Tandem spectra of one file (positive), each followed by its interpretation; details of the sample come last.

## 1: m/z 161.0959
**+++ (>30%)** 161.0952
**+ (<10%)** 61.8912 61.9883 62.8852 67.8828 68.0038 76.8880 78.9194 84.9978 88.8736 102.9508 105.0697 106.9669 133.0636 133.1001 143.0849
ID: Best ion formula, uncertain: C11H13O+. Elutes at 0.1 min.
Peaks:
m/z 161.0952 precursor
m/z 143.0849 C11H11+ loss of H2O
m/z 133.0636 C9H9O+ loss of C2H4
m/z 105.0697 C8H9+ loss of C3H4O

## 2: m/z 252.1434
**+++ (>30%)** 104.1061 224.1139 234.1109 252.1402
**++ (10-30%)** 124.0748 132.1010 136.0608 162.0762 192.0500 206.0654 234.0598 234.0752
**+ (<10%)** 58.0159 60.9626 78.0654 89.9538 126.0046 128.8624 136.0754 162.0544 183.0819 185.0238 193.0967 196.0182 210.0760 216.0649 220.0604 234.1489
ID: Best ion formula, uncertain: C10H22NO6+. This scan alone may not settle the call. Elutes at 0.6 min.

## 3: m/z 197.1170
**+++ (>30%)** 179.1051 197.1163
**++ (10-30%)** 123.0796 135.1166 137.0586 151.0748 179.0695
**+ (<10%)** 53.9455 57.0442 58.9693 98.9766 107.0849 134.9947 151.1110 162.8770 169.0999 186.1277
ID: [M+H]+ of C11H16O3; probably Loliolide, CC1(C)CC(O)CC2(C)OC(=O)C=C12 or a near isomer. Elutes at 0.5 min.
Possible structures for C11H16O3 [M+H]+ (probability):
Loliolide, CC1(C)CC(O)CC2(C)OC(=O)C=C12 0.43
not listed 0.57
Peaks:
m/z 197.1163 precursor
m/z 179.1051 C11H15O2+ loss of H2O
m/z 151.1110 C10H15O+ loss of CH2O2
m/z 151.0748 C9H11O2+ loss of C2H6O
m/z 137.0586 C8H9O2+ loss of C3H8O
m/z 135.1166 C10H15+ loss of CH2O3
m/z 123.0796 C8H11O+ loss of C3H6O2
m/z 107.0849 C8H11+ loss of C3H6O3

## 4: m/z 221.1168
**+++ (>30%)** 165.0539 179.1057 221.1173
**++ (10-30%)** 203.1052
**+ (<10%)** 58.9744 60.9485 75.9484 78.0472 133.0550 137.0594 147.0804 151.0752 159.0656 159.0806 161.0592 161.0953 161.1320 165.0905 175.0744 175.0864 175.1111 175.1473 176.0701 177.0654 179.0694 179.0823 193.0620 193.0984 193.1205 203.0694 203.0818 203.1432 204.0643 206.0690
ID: C13H17O3+; most likely C13H16O3 as [M+H]+. No structure assigned. Elutes at 0.8 min.
Peaks:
m/z 221.1173 precursor
m/z 203.1052 C13H15O2+ loss of H2O
m/z 193.1205 C12H17O2+ loss of CO
m/z 179.1057 C11H15O2+ loss of C2H2O
m/z 179.0694 C10H11O3+ loss of C3H6
m/z 175.1111 C12H15O+ loss of CH2O2
m/z 175.0744 C11H11O2+ loss of C2H6O
m/z 165.0905 C10H13O2+ loss of C3H4O
m/z 165.0539 C9H9O3+ loss of C4H8
m/z 161.0953 C11H13O+ loss of C2H4O2
m/z 161.0592 C10H9O2+ loss of C3H8O
m/z 147.0804 C10H11O+ loss of C3H6O2
m/z 137.0594 C8H9O2+ loss of C5H8O

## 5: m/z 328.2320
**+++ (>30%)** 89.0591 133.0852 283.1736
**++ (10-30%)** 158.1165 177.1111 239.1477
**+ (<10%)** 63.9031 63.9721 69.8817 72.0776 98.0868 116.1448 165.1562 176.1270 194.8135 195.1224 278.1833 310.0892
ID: Tentatively CCOCCOCCOCCOCCOCCOCCO (C14H30O7, [M+NH4]+). Elutes at 0.8 min.
Possible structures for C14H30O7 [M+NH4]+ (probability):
CCOCCOCCOCCOCCOCCOCCO 0.61
not listed 0.39
Peaks:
m/z 283.1736 C12H27O7+ loss of C2H7N
m/z 239.1477 C10H23O6+ loss of C4H11NO
m/z 195.1224 C8H19O5+
m/z 176.1270 C8H18NO3+
m/z 158.1165 C8H16NO2+
m/z 89.0591 C4H9O2+

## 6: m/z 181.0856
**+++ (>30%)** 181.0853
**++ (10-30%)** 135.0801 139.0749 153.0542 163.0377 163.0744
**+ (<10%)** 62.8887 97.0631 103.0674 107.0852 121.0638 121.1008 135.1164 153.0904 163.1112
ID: C10H13O3+; most likely C10H12O3 as [M+H]+. No structure assigned. Elutes at 0.4 min.
Peaks:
m/z 181.0853 precursor
m/z 163.0744 C10H11O2+ loss of H2O
m/z 153.0904 C9H13O2+ loss of CO
m/z 153.0542 C8H9O3+ loss of C2H4
m/z 139.0749 C8H11O2+ loss of C2H2O
m/z 135.0801 C9H11O+ loss of CH2O2
m/z 121.0638 C8H9O+ loss of C2H4O2
m/z 107.0852 C8H11+ loss of C2H2O3

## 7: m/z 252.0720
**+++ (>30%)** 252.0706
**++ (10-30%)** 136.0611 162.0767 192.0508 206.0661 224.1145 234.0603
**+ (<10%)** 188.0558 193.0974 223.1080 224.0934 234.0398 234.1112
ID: Tentatively 2-(9H-purin-6-ylamino)butanedioic acid, O=C(O)CC(Nc1ncnc2[nH]cnc12)C(=O)O (C9H9N5O4, [M+H]+). Elutes at 0.8 min.
Possible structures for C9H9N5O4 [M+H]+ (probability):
2-(9H-purin-6-ylamino)butanedioic acid, O=C(O)CC(Nc1ncnc2[nH]cnc12)C(=O)O 0.68
not listed 0.32
Peaks:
m/z 252.0706 precursor
m/z 234.0603 C9H8N5O3+ loss of H2O
m/z 206.0661 C8H8N5O2+ loss of CH2O2
m/z 192.0508 C7H6N5O2+ loss of C2H4O2
m/z 188.0558 C8H6N5O+ loss of CH2O2 + H2O
m/z 162.0767 C7H8N5+ loss of C2H2O4
m/z 136.0611 C5H6N5+

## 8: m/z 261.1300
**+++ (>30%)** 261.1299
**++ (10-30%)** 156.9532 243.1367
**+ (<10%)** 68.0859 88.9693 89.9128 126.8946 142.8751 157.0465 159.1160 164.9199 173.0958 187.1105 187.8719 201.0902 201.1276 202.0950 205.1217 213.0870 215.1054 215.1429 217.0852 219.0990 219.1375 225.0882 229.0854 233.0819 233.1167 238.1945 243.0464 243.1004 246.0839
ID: Probably not a sample metabolite as such: calcium adduct ion, CaC10H25N2OS+. Elutes at 0.6 min.

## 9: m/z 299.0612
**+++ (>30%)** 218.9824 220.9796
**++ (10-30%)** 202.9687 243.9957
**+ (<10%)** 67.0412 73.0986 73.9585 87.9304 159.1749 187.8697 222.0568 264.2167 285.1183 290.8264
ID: Reads as inorganic or metal-containing ion. Elutes at 0.6 min.

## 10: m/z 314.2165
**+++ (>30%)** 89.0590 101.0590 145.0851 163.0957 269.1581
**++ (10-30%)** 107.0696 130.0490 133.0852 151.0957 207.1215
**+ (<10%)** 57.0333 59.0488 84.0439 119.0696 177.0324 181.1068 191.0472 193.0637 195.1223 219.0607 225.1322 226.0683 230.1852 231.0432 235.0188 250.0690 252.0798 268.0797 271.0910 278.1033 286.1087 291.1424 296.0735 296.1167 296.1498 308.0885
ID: C13H32NO7+; most likely C13H28O7 as [M+NH4]+. No structure assigned. Elutes at 0.9 min.
Peaks:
m/z 269.1581 C11H25O7+ loss of C2H7N
m/z 225.1322 C9H21O6+ loss of C4H11NO
m/z 181.1068 C7H17O5+
m/z 163.0957 C7H15O4+
m/z 151.0957 C6H15O4+
m/z 145.0851 C7H13O3+
m/z 119.0696 C5H11O3+
m/z 107.0696 C4H11O3+
m/z 101.0590 C5H9O2+
m/z 89.0590 C4H9O2+

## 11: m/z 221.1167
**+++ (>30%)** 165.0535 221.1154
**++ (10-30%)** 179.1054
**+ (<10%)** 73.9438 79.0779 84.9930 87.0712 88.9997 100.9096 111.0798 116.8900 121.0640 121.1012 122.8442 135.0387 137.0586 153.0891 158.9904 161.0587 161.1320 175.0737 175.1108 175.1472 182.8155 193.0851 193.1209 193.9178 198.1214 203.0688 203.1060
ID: C13H17O3+; most likely C13H16O3 as [M+H]+. No structure assigned. Elutes at 0.1 min.
Peaks:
m/z 221.1154 precursor
m/z 203.1060 C13H15O2+ loss of H2O
m/z 193.1209 C12H17O2+ loss of CO
m/z 193.0851 C11H13O3+ loss of C2H4
m/z 179.1054 C11H15O2+ loss of C2H2O
m/z 175.1108 C12H15O+ loss of CH2O2
m/z 175.0737 C11H11O2+ loss of C2H6O
m/z 165.0535 C9H9O3+ loss of C4H8
m/z 137.0586 C8H9O2+ loss of C5H8O
m/z 121.0640 C8H9O+

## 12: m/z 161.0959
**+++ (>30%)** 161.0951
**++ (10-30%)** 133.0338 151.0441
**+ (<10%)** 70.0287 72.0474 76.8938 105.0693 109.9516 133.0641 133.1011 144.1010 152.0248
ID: Ion formula C11H13O+; adduct and structure open. This scan alone may not settle the call. Elutes at 0.5 min.

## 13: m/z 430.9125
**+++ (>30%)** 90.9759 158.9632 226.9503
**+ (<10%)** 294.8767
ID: Probably not a sample metabolite as such: salt cluster ion, C6H6O12Na7+. Elutes at 0.6 min.

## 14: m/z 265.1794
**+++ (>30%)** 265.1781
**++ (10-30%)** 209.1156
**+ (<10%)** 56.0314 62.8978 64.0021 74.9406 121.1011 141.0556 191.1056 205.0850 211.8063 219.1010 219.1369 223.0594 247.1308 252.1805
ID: Best ion formula, uncertain: C16H25O3+. Elutes at 0.2 min.

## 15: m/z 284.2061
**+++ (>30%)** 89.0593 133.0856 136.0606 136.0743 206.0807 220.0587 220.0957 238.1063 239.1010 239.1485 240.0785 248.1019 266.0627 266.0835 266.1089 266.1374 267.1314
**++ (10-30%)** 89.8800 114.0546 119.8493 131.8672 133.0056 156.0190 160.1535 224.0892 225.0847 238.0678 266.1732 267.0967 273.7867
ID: Ion formula C12H30NO6+; adduct and structure open. This scan alone may not settle the call. Elutes at 0.8 min.

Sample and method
Source given for the study: environmental samples
Mass spectrometer: LTQ Orbitrap Elite
Study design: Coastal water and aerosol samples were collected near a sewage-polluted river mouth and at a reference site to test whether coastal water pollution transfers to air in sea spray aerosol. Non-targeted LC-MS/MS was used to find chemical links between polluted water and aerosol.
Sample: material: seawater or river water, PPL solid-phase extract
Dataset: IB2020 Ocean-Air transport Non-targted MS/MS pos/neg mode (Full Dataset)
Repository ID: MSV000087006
